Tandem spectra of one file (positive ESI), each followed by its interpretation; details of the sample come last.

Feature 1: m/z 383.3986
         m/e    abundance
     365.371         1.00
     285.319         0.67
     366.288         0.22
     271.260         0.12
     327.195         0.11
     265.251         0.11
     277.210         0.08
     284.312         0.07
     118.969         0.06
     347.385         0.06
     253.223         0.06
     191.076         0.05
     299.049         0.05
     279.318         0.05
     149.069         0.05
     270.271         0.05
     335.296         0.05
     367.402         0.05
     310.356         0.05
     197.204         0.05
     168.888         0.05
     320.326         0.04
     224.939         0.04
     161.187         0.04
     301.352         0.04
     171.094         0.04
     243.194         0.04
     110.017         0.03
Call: Ion formula probably C24H51N2O+. This scan alone may not settle the call. Some main peaks are unassigned, so the spectrum may be mixed. RT = 37.9 min

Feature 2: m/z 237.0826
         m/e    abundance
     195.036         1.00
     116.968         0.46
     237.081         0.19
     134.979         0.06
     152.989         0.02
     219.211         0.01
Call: Likely calcium adduct ion: CaC8H21O3S+. RT = 37.9 min

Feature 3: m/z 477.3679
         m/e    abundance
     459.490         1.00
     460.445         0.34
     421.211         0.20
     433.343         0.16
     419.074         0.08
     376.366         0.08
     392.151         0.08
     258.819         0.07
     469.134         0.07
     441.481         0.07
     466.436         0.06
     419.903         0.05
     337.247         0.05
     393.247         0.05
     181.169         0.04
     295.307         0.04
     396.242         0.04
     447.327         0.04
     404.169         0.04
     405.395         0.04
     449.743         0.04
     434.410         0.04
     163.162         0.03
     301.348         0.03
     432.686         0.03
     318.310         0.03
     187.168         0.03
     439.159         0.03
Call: Ion formula probably C28H49N2O4+. This scan alone may not settle the call. Some main peaks are unassigned, so the spectrum may be mixed. RT = 38.1 min

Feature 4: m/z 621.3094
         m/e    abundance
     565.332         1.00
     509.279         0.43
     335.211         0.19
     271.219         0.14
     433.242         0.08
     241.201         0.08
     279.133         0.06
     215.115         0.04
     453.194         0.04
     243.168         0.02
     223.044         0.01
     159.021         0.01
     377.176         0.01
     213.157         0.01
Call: Ion formula C33H51O7P2+; adduct and structure open. This scan alone may not settle the call. RT = 38.1 min

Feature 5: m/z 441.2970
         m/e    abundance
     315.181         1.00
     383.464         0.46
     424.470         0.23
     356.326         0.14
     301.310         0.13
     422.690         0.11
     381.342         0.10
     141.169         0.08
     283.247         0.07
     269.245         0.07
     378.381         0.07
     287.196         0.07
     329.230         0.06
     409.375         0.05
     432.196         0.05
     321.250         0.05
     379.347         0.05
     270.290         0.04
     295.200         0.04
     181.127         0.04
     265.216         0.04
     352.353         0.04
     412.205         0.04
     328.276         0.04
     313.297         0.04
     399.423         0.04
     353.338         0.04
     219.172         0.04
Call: Ion formula C26H42NaO4+; adduct and structure open. Another ion of the same compound would help confirm this. RT = 38.0 min

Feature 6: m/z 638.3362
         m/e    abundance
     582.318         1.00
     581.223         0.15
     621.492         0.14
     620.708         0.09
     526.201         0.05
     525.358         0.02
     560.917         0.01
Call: Ion formula probably C33H54NO7P2+. Another ion of the same compound would help confirm this. RT = 38.1 min

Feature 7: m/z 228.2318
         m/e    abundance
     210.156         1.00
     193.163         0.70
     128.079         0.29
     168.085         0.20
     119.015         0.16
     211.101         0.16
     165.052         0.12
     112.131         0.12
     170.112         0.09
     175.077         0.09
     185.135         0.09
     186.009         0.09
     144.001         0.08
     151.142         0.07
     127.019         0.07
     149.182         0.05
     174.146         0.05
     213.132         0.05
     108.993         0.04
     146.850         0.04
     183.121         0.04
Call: Ion formula probably C14H30NO+. This scan alone may not settle the call. Some main peaks are unassigned, so the spectrum may be mixed. RT = 37.9 min

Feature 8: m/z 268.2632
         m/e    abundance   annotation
     268.263         1.00 C17H34NO+ precursor
     233.226         0.26 C17H29+ (loss of H2O + NH3)
     251.237         0.22 C17H31O+ (loss of NH3)
      97.101         0.11     C7H13+
     135.117         0.09    C10H15+
     114.091         0.09   C6H12NO+
     149.132         0.08
     128.107         0.07   C7H14NO+
     111.117         0.07     C8H15+
      95.085         0.06     C7H11+
     109.101         0.06     C8H13+
     163.148         0.06
     121.101         0.06     C9H13+
     142.122         0.05   C8H16NO+
     100.075         0.05   C5H10NO+
     123.117         0.04     C9H15+
     177.163         0.04
     111.080         0.04    C7H11O+
     137.132         0.04    C10H17+
     139.111         0.04    C9H15O+
     125.096         0.03    C8H13O+
     156.138         0.03   C9H18NO+
      97.064         0.03     C6H9O+
     153.128         0.03   C10H17O+
     170.154         0.03 C10H20NO+ (loss of C7H14)
     198.185         0.03 C12H24NO+ (loss of C5H10)
     184.169         0.03 C11H22NO+ (loss of C6H12)
     107.085         0.02     C8H11+
Call: Tentatively the lipid FA 17:1 amide (C17H33NO, [M+H]+). RT = 38.0 min

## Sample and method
Organism or sample type: Homo sapiens
Mass spectrometer: LTQ Orbitrap Velos
Method: lipidomics, positive mode
Treatment: MERS-CoV delta16 mutant infection
Time: 18 hours
Material: Calu-3 2B4 cells
Data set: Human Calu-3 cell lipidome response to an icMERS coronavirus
